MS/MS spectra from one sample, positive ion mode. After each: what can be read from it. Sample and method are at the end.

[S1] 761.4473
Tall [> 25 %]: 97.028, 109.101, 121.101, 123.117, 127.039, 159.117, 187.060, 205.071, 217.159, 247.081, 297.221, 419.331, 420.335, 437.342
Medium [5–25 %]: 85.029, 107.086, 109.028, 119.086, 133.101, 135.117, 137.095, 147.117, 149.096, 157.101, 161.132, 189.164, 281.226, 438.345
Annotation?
Ion C42H65O12+, likely [M+H]+ of C42H64O12; structure open. Likely class: Prenol lipids. (p = 0.76). Retention 8.8 min.
Annotated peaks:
- m/z 85.029 C4H5O2+
- m/z 97.028 C5H5O2+
- m/z 107.086 C8H11+
- m/z 109.028 C6H5O2+
- m/z 109.101 C8H13+
- m/z 119.086 C9H11+
- m/z 121.101 C9H13+
- m/z 123.117 C9H15+
- m/z 127.039 C6H7O3+
- m/z 133.101 C10H13+
- m/z 135.117 C10H15+
- m/z 137.095 C9H13O+
- m/z 147.117 C11H15+
- m/z 149.096 C10H13O+
- m/z 157.101 C12H13+
- m/z 159.117 C12H15+
- m/z 161.132 C12H17+
- m/z 187.060 C8H11O5+
- m/z 189.164 C14H21+
- m/z 205.071 C8H13O6+
- m/z 217.159 C15H21O+
- m/z 247.081 C10H15O7+
- m/z 281.226 C21H29+
- m/z 297.221 C21H29O+
- m/z 419.331 C30H43O+
- m/z 437.342 C30H45O2+

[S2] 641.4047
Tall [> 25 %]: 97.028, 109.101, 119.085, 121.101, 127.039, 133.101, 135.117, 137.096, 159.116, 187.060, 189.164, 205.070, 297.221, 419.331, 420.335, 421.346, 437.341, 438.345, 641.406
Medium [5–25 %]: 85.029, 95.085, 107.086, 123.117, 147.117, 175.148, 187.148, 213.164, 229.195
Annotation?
Ion formula probably C38H57O8+. (p = 0.81). Retention 8.8 min.
Annotated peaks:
- m/z 85.029 C4H5O2+
- m/z 95.085 C7H11+
- m/z 97.028 C5H5O2+
- m/z 107.086 C8H11+
- m/z 109.101 C8H13+
- m/z 119.085 C9H11+
- m/z 121.101 C9H13+
- m/z 123.117 C9H15+
- m/z 127.039 C6H7O3+
- m/z 133.101 C10H13+
- m/z 135.117 C10H15+
- m/z 137.096 C9H13O+
- m/z 147.117 C11H15+
- m/z 159.116 C12H15+
- m/z 175.148 C13H19+
- m/z 187.060 C8H11O5+
- m/z 187.148 C14H19+
- m/z 189.164 C14H21+
- m/z 205.070 C8H13O6+
- m/z 213.164 C16H21+
- m/z 229.195 C17H25+
- m/z 297.221 C21H29O+
- m/z 419.331 C30H43O+
- m/z 421.346 C30H45O+
- m/z 437.341 C30H45O2+
- m/z 641.406 C38H57O8+ (precursor)

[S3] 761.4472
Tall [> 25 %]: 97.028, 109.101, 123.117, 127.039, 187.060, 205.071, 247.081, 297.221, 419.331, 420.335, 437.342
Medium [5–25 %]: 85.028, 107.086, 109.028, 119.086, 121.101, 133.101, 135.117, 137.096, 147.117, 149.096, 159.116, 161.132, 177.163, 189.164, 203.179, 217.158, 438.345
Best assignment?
Ion C42H65O12+, likely [M+H]+ of C42H64O12; structure open. Likely class: Prenol lipids. (p = 0.76). Retention 8.8 min.
Annotated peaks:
- m/z 85.028 C4H5O2+
- m/z 97.028 C5H5O2+
- m/z 107.086 C8H11+
- m/z 109.028 C6H5O2+
- m/z 109.101 C8H13+
- m/z 119.086 C9H11+
- m/z 121.101 C9H13+
- m/z 123.117 C9H15+
- m/z 127.039 C6H7O3+
- m/z 133.101 C10H13+
- m/z 135.117 C10H15+
- m/z 137.096 C9H13O+
- m/z 147.117 C11H15+
- m/z 149.096 C10H13O+
- m/z 159.116 C12H15+
- m/z 161.132 C12H17+
- m/z 177.163 C13H21+
- m/z 187.060 C8H11O5+
- m/z 189.164 C14H21+
- m/z 203.179 C15H23+
- m/z 205.071 C8H13O6+
- m/z 217.158 C15H21O+
- m/z 247.081 C10H15O7+
- m/z 297.221 C21H29O+
- m/z 419.331 C30H43O+
- m/z 437.342 C30H45O2+

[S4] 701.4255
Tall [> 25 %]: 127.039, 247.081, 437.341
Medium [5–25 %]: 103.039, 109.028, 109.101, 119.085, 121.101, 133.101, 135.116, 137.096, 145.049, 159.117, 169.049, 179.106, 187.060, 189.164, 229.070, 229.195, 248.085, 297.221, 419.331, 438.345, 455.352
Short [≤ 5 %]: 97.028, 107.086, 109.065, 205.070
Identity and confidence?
Ion C40H61O10+, likely [M+H]+ of C40H60O10; structure open. (p = 0.87). Retention 8.9 min.
Annotated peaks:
- m/z 97.028 C5H5O2+
- m/z 103.039 C4H7O3+
- m/z 107.086 C8H11+
- m/z 109.028 C6H5O2+
- m/z 109.065 C7H9O+
- m/z 109.101 C8H13+
- m/z 119.085 C9H11+
- m/z 121.101 C9H13+
- m/z 127.039 C6H7O3+
- m/z 133.101 C10H13+
- m/z 135.116 C10H15+
- m/z 137.096 C9H13O+
- m/z 145.049 C6H9O4+
- m/z 159.117 C12H15+
- m/z 169.049 C8H9O4+
- m/z 179.106 C11H15O2+
- m/z 187.060 C8H11O5+
- m/z 189.164 C14H21+
- m/z 205.070 C8H13O6+
- m/z 229.070 C10H13O6+
- m/z 229.195 C17H25+
- m/z 247.081 C10H15O7+
- m/z 297.221 C21H29O+
- m/z 419.331 C30H43O+
- m/z 437.341 C30H45O2+
- m/z 455.352 C30H47O3+

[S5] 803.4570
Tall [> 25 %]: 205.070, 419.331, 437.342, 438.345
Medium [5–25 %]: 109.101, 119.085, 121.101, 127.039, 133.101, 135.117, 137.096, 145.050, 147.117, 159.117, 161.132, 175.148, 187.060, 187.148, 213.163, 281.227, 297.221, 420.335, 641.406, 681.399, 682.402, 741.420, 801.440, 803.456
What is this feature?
Ion formula probably C44H67O13+. (p = 0.68). Retention 8.8 min.
Annotated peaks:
- m/z 109.101 C8H13+
- m/z 119.085 C9H11+
- m/z 121.101 C9H13+
- m/z 127.039 C6H7O3+
- m/z 133.101 C10H13+
- m/z 135.117 C10H15+
- m/z 137.096 C9H13O+
- m/z 145.050 C6H9O4+
- m/z 147.117 C11H15+
- m/z 159.117 C12H15+
- m/z 161.132 C12H17+
- m/z 175.148 C13H19+
- m/z 187.060 C8H11O5+
- m/z 187.148 C14H19+
- m/z 205.070 C8H13O6+
- m/z 213.163 C16H21+
- m/z 281.227 C21H29+
- m/z 297.221 C21H29O+
- m/z 419.331 C30H43O+
- m/z 437.342 C30H45O2+
- m/z 641.406 C38H57O8+
- m/z 681.399 C40H57O9+
- m/z 741.420 C42H61O11+ (loss of C2H6O2)
- m/z 803.456 C44H67O13+ (precursor)

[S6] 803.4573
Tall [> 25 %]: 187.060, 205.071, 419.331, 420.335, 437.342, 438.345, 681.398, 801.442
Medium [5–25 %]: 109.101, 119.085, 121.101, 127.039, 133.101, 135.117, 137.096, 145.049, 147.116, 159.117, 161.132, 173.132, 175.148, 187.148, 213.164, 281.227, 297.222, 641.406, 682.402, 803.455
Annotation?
Ion formula probably C44H67O13+. (p = 0.68). Retention 8.8 min.
Annotated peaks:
- m/z 109.101 C8H13+
- m/z 119.085 C9H11+
- m/z 121.101 C9H13+
- m/z 127.039 C6H7O3+
- m/z 133.101 C10H13+
- m/z 135.117 C10H15+
- m/z 137.096 C9H13O+
- m/z 145.049 C6H9O4+
- m/z 147.116 C11H15+
- m/z 159.117 C12H15+
- m/z 161.132 C12H17+
- m/z 173.132 C13H17+
- m/z 175.148 C13H19+
- m/z 187.060 C8H11O5+
- m/z 187.148 C14H19+
- m/z 205.071 C8H13O6+
- m/z 213.164 C16H21+
- m/z 281.227 C21H29+
- m/z 297.222 C21H29O+
- m/z 419.331 C30H43O+
- m/z 437.342 C30H45O2+
- m/z 641.406 C38H57O8+
- m/z 681.398 C40H57O9+
- m/z 803.455 C44H67O13+ (precursor)

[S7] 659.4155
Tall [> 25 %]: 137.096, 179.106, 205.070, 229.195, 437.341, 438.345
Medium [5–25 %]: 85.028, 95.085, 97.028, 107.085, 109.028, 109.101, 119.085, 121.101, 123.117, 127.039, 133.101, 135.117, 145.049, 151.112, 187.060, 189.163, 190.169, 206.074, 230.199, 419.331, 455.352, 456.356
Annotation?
Ion C38H59O9+, likely [M+H]+ of C38H58O9; structure open. (p = 0.87). Retention 8.8 min.
Annotated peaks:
- m/z 85.028 C4H5O2+
- m/z 95.085 C7H11+
- m/z 97.028 C5H5O2+
- m/z 107.085 C8H11+
- m/z 109.028 C6H5O2+
- m/z 109.101 C8H13+
- m/z 119.085 C9H11+
- m/z 121.101 C9H13+
- m/z 123.117 C9H15+
- m/z 127.039 C6H7O3+
- m/z 133.101 C10H13+
- m/z 135.117 C10H15+
- m/z 137.096 C9H13O+
- m/z 145.049 C6H9O4+
- m/z 151.112 C10H15O+
- m/z 179.106 C11H15O2+
- m/z 187.060 C8H11O5+
- m/z 189.163 C14H21+
- m/z 205.070 C8H13O6+
- m/z 229.195 C17H25+
- m/z 419.331 C30H43O+
- m/z 437.341 C30H45O2+
- m/z 455.352 C30H47O3+

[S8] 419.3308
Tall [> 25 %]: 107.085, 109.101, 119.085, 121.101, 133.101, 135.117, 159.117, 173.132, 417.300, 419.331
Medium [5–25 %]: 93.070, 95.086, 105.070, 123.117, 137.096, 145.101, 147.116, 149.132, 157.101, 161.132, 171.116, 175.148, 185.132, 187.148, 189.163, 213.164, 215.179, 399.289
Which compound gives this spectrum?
Ion formula probably C30H43O+. (p = 0.76). Retention 8.9 min.
Annotated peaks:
- m/z 93.070 C7H9+
- m/z 95.086 C7H11+
- m/z 105.070 C8H9+
- m/z 107.085 C8H11+
- m/z 109.101 C8H13+
- m/z 119.085 C9H11+
- m/z 121.101 C9H13+
- m/z 123.117 C9H15+
- m/z 133.101 C10H13+
- m/z 135.117 C10H15+
- m/z 137.096 C9H13O+
- m/z 145.101 C11H13+
- m/z 147.116 C11H15+
- m/z 149.132 C11H17+
- m/z 157.101 C12H13+
- m/z 159.117 C12H15+
- m/z 161.132 C12H17+
- m/z 171.116 C13H15+
- m/z 173.132 C13H17+
- m/z 175.148 C13H19+
- m/z 185.132 C14H17+
- m/z 187.148 C14H19+
- m/z 189.163 C14H21+
- m/z 213.164 C16H21+
- m/z 215.179 C16H23+
- m/z 419.331 C30H43O+ (precursor)

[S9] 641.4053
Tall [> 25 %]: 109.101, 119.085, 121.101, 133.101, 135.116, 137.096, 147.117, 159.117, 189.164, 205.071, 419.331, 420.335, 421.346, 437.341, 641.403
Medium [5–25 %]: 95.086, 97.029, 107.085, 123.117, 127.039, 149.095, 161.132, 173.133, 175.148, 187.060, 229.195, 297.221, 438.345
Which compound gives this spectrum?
Ion formula probably C38H57O8+. (p = 0.81). Retention 8.7 min.
Annotated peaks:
- m/z 95.086 C7H11+
- m/z 97.029 C5H5O2+
- m/z 107.085 C8H11+
- m/z 109.101 C8H13+
- m/z 119.085 C9H11+
- m/z 121.101 C9H13+
- m/z 123.117 C9H15+
- m/z 127.039 C6H7O3+
- m/z 133.101 C10H13+
- m/z 135.116 C10H15+
- m/z 137.096 C9H13O+
- m/z 147.117 C11H15+
- m/z 149.095 C10H13O+
- m/z 159.117 C12H15+
- m/z 161.132 C12H17+
- m/z 173.133 C13H17+
- m/z 175.148 C13H19+
- m/z 187.060 C8H11O5+
- m/z 189.164 C14H21+
- m/z 205.071 C8H13O6+
- m/z 229.195 C17H25+
- m/z 297.221 C21H29O+
- m/z 419.331 C30H43O+
- m/z 421.346 C30H45O+
- m/z 437.341 C30H45O2+
- m/z 641.403 C38H57O8+ (precursor)

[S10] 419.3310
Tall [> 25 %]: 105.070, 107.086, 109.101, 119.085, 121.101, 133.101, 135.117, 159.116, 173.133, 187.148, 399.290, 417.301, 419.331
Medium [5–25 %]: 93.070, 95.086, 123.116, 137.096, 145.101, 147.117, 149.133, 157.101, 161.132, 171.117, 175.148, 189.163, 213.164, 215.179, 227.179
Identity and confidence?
Ion formula probably C30H43O+. (p = 0.76). Retention 8.8 min.
Annotated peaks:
- m/z 93.070 C7H9+
- m/z 95.086 C7H11+
- m/z 105.070 C8H9+
- m/z 107.086 C8H11+
- m/z 109.101 C8H13+
- m/z 119.085 C9H11+
- m/z 121.101 C9H13+
- m/z 123.116 C9H15+
- m/z 133.101 C10H13+
- m/z 135.117 C10H15+
- m/z 137.096 C9H13O+
- m/z 145.101 C11H13+
- m/z 147.117 C11H15+
- m/z 149.133 C11H17+
- m/z 157.101 C12H13+
- m/z 159.116 C12H15+
- m/z 161.132 C12H17+
- m/z 171.117 C13H15+
- m/z 173.133 C13H17+
- m/z 175.148 C13H19+
- m/z 187.148 C14H19+
- m/z 189.163 C14H21+
- m/z 213.164 C16H21+
- m/z 215.179 C16H23+
- m/z 227.179 C17H23+
- m/z 419.331 C30H43O+ (precursor)

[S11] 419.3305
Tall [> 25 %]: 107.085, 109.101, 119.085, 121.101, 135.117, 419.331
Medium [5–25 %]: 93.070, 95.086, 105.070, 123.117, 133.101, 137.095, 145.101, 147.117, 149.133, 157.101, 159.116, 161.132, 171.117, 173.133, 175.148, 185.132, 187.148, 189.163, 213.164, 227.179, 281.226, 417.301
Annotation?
Ion formula probably C30H43O+. (p = 0.76). Retention 8.8 min.
Annotated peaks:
- m/z 93.070 C7H9+
- m/z 95.086 C7H11+
- m/z 105.070 C8H9+
- m/z 107.085 C8H11+
- m/z 109.101 C8H13+
- m/z 119.085 C9H11+
- m/z 121.101 C9H13+
- m/z 123.117 C9H15+
- m/z 133.101 C10H13+
- m/z 135.117 C10H15+
- m/z 137.095 C9H13O+
- m/z 145.101 C11H13+
- m/z 147.117 C11H15+
- m/z 149.133 C11H17+
- m/z 157.101 C12H13+
- m/z 159.116 C12H15+
- m/z 161.132 C12H17+
- m/z 171.117 C13H15+
- m/z 173.133 C13H17+
- m/z 175.148 C13H19+
- m/z 185.132 C14H17+
- m/z 187.148 C14H19+
- m/z 189.163 C14H21+
- m/z 213.164 C16H21+
- m/z 227.179 C17H23+
- m/z 281.226 C21H29+
- m/z 419.331 C30H43O+ (precursor)

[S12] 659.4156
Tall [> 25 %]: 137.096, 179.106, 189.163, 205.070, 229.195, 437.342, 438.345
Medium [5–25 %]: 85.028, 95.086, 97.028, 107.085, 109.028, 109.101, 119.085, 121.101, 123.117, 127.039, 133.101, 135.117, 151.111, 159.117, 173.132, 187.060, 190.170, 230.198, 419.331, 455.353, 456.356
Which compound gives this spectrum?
Ion C38H59O9+, likely [M+H]+ of C38H58O9; structure open. (p = 0.87). Retention 8.8 min.
Annotated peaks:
- m/z 85.028 C4H5O2+
- m/z 95.086 C7H11+
- m/z 97.028 C5H5O2+
- m/z 107.085 C8H11+
- m/z 109.028 C6H5O2+
- m/z 109.101 C8H13+
- m/z 119.085 C9H11+
- m/z 121.101 C9H13+
- m/z 123.117 C9H15+
- m/z 127.039 C6H7O3+
- m/z 133.101 C10H13+
- m/z 135.117 C10H15+
- m/z 137.096 C9H13O+
- m/z 151.111 C10H15O+
- m/z 159.117 C12H15+
- m/z 173.132 C13H17+
- m/z 179.106 C11H15O2+
- m/z 187.060 C8H11O5+
- m/z 189.163 C14H21+
- m/z 205.070 C8H13O6+
- m/z 229.195 C17H25+
- m/z 419.331 C30H43O+
- m/z 437.342 C30H45O2+
- m/z 455.353 C30H47O3+

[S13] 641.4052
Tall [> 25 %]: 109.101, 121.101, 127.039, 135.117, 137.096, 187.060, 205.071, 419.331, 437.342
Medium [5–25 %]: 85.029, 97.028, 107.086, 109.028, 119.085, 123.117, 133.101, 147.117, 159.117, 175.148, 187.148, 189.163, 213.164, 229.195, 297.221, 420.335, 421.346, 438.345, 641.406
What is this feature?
Ion formula probably C38H57O8+. (p = 0.81). Retention 8.8 min.
Annotated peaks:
- m/z 85.029 C4H5O2+
- m/z 97.028 C5H5O2+
- m/z 107.086 C8H11+
- m/z 109.028 C6H5O2+
- m/z 109.101 C8H13+
- m/z 119.085 C9H11+
- m/z 121.101 C9H13+
- m/z 123.117 C9H15+
- m/z 127.039 C6H7O3+
- m/z 133.101 C10H13+
- m/z 135.117 C10H15+
- m/z 137.096 C9H13O+
- m/z 147.117 C11H15+
- m/z 159.117 C12H15+
- m/z 175.148 C13H19+
- m/z 187.060 C8H11O5+
- m/z 187.148 C14H19+
- m/z 189.163 C14H21+
- m/z 205.071 C8H13O6+
- m/z 213.164 C16H21+
- m/z 229.195 C17H25+
- m/z 297.221 C21H29O+
- m/z 419.331 C30H43O+
- m/z 421.346 C30H45O+
- m/z 437.342 C30H45O2+
- m/z 641.406 C38H57O8+ (precursor)

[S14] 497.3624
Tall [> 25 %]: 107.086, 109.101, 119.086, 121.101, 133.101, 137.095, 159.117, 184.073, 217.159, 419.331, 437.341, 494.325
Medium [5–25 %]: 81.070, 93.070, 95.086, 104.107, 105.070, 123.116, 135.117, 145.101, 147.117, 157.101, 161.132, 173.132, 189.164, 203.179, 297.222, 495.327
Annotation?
Neutral losses: C2H4O2 to 437.341. Low-mass fragments fit 173.132 C13H17+, 161.132 C12H17+, 159.117 C12H15+, 157.101 C12H13+, 147.117 C11H15+, 145.101 C11H13+, 135.117 C10H15+, 133.101 C10H13+, 123.116 C9H15+, 121.101 C9H13+, 119.086 C9H11+, 109.101 C8H13+, 107.086 C8H11+, 105.070 C8H9+, 104.107 C5H14NO+, 95.086 C7H11+, 93.070 C7H9+, 81.070 C6H9+. Retention 8.9 min.

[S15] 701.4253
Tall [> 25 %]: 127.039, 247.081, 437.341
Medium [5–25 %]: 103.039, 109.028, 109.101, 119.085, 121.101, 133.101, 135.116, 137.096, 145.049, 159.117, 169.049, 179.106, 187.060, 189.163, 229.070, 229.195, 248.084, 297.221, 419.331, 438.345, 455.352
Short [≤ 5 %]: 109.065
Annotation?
Ion C40H61O10+, likely [M+H]+ of C40H60O10; structure open. (p = 0.87). Retention 8.9 min.
Annotated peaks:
- m/z 103.039 C4H7O3+
- m/z 109.028 C6H5O2+
- m/z 109.065 C7H9O+
- m/z 109.101 C8H13+
- m/z 119.085 C9H11+
- m/z 121.101 C9H13+
- m/z 127.039 C6H7O3+
- m/z 133.101 C10H13+
- m/z 135.116 C10H15+
- m/z 137.096 C9H13O+
- m/z 145.049 C6H9O4+
- m/z 159.117 C12H15+
- m/z 169.049 C8H9O4+
- m/z 179.106 C11H15O2+
- m/z 187.060 C8H11O5+
- m/z 189.163 C14H21+
- m/z 229.070 C10H13O6+
- m/z 229.195 C17H25+
- m/z 247.081 C10H15O7+
- m/z 297.221 C21H29O+
- m/z 419.331 C30H43O+
- m/z 437.341 C30H45O2+
- m/z 455.352 C30H47O3+

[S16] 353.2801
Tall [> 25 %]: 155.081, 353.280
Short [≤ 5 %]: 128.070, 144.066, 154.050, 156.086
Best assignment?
Ranked ion formulas (unconfirmed): C20H37N2O3+ (72% of fragment height). Top candidate: [M+H]+ of C20H36N2O3. Under C20H37N2O3+: fragments: 155.081 C7H11N2O2+, 154.050 C7H8NO3+, 144.066 C6H10NO3+, 128.070 C6H10NO2+. Retention 8.7 min.

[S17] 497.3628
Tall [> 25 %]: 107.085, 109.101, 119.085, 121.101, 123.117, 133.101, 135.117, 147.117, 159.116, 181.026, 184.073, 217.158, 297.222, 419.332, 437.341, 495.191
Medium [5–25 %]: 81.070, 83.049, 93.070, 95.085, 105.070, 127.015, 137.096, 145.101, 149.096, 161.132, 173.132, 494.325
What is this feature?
Composition C32H49O4+; not identified further. (p = 0.97). Retention 8.8 min.
Annotated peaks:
- m/z 81.070 C6H9+
- m/z 83.049 C5H7O+
- m/z 93.070 C7H9+
- m/z 95.085 C7H11+
- m/z 105.070 C8H9+
- m/z 107.085 C8H11+
- m/z 109.101 C8H13+
- m/z 119.085 C9H11+
- m/z 121.101 C9H13+
- m/z 123.117 C9H15+
- m/z 133.101 C10H13+
- m/z 135.117 C10H15+
- m/z 137.096 C9H13O+
- m/z 145.101 C11H13+
- m/z 147.117 C11H15+
- m/z 149.096 C10H13O+
- m/z 159.116 C12H15+
- m/z 161.132 C12H17+
- m/z 173.132 C13H17+
- m/z 184.073 C9H12O4+•
- m/z 217.158 C15H21O+
- m/z 297.222 C21H29O+
- m/z 419.332 C30H43O+ (loss of C2H6O3)
- m/z 437.341 C30H45O2+ (loss of C2H4O2)

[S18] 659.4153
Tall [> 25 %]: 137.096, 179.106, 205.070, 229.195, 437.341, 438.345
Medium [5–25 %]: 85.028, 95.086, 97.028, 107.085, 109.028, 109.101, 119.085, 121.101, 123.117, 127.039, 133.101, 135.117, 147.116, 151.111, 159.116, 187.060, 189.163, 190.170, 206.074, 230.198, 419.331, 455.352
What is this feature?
Ion C38H59O9+, likely [M+H]+ of C38H58O9; structure open. (p = 0.87). Retention 8.8 min.
Annotated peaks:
- m/z 85.028 C4H5O2+
- m/z 95.086 C7H11+
- m/z 97.028 C5H5O2+
- m/z 107.085 C8H11+
- m/z 109.028 C6H5O2+
- m/z 109.101 C8H13+
- m/z 119.085 C9H11+
- m/z 121.101 C9H13+
- m/z 123.117 C9H15+
- m/z 127.039 C6H7O3+
- m/z 133.101 C10H13+
- m/z 135.117 C10H15+
- m/z 137.096 C9H13O+
- m/z 147.116 C11H15+
- m/z 151.111 C10H15O+
- m/z 159.116 C12H15+
- m/z 179.106 C11H15O2+
- m/z 187.060 C8H11O5+
- m/z 189.163 C14H21+
- m/z 205.070 C8H13O6+
- m/z 229.195 C17H25+
- m/z 419.331 C30H43O+
- m/z 437.341 C30H45O2+
- m/z 455.352 C30H47O3+

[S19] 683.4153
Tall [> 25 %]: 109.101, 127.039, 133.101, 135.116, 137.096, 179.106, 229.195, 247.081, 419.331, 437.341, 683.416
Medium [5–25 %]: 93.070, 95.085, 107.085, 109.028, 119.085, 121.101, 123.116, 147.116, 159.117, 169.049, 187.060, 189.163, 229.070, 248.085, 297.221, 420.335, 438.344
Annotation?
Ion formula probably C40H59O9+. (p = 0.87). Retention 8.9 min.
Annotated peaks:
- m/z 93.070 C7H9+
- m/z 95.085 C7H11+
- m/z 107.085 C8H11+
- m/z 109.028 C6H5O2+
- m/z 109.101 C8H13+
- m/z 119.085 C9H11+
- m/z 121.101 C9H13+
- m/z 123.116 C9H15+
- m/z 127.039 C6H7O3+
- m/z 133.101 C10H13+
- m/z 135.116 C10H15+
- m/z 137.096 C9H13O+
- m/z 147.116 C11H15+
- m/z 159.117 C12H15+
- m/z 169.049 C8H9O4+
- m/z 179.106 C11H15O2+
- m/z 187.060 C8H11O5+
- m/z 189.163 C14H21+
- m/z 229.070 C10H13O6+
- m/z 229.195 C17H25+
- m/z 247.081 C10H15O7+
- m/z 297.221 C21H29O+
- m/z 419.331 C30H43O+
- m/z 437.341 C30H45O2+
- m/z 683.416 C40H59O9+ (precursor)

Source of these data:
Organism or sample type: Melophlus (sponge)
Preparation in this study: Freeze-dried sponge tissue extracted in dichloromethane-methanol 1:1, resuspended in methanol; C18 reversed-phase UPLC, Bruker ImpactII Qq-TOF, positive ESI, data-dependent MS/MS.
Extract: dichloromethane-methanol (1:1)
Setting: Guam
Material: frozen sponge tissue
Method: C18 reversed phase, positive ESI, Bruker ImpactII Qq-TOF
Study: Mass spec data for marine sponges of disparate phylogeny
Tags: Marine sponge, Natural products
